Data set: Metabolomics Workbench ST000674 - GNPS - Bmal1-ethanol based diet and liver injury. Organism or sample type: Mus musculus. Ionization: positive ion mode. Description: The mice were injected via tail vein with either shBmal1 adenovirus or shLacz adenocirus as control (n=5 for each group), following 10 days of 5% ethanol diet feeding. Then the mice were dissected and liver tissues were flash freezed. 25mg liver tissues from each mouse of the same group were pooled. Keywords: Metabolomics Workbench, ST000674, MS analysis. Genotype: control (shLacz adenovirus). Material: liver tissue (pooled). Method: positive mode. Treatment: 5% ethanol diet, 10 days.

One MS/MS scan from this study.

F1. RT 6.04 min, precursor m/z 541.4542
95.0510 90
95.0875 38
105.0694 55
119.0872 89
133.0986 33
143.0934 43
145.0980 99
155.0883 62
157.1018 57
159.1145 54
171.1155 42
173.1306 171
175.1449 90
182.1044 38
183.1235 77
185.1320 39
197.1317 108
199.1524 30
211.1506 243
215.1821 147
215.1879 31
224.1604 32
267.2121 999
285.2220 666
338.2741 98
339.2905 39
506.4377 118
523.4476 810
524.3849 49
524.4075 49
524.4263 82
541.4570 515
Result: Neutral losses: H2O to 523.4476. By mass alone: 157.1018 C12H13+. No confident formula. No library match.
